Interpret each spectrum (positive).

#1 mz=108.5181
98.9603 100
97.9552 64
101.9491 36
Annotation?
Reads as inorganic or metal-containing ion. (p = 0.80). Eluted at 733 s.

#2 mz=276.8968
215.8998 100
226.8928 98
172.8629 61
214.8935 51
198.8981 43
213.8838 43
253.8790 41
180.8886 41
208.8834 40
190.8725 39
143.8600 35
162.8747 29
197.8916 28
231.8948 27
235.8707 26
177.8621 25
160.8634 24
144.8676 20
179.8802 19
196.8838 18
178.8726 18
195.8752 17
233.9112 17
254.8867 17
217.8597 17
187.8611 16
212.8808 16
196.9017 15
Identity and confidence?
Reads as inorganic or metal-containing ion. (p = 0.80). Eluted at 744 s.

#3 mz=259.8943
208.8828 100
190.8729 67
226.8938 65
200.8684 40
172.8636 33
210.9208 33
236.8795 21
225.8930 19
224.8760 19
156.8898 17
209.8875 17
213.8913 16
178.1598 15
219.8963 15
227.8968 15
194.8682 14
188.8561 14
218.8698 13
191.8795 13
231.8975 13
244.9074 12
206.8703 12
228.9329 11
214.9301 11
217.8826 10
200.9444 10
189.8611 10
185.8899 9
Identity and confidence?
Reads as inorganic or metal-containing ion. (p = 0.80). Eluted at 734 s.

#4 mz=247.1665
124.0864 100 C6H10N3+ (C6H9N3 lost)
148.0868 30 C8H10N3+ (C4H9N3 lost)
125.0903 12
107.0611 6 C6H7N2+ (C6H12N4 lost)
165.1136 4 C8H13N4+ (C4H6N2 lost)
Identity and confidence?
Ion formula C12H19N6+; adduct and structure open. This scan alone may not settle the call. (p = 0.97). Eluted at 731 s.

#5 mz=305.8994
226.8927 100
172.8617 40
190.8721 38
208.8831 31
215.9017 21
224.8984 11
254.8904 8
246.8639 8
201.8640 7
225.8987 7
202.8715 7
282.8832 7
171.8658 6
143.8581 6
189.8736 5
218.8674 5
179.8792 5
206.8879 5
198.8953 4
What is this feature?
Reads as inorganic or metal-containing ion. (p = 0.80). Eluted at 741 s.

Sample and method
Source: Homo sapiens
Mass spectrometer: maXis
Method: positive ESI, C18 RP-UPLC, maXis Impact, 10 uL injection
Extract: methanol-water (4:1)
Clinical group: healthy
Material: breast milk
Keywords: breast milk, GNPS, SEED CMI
MassIVE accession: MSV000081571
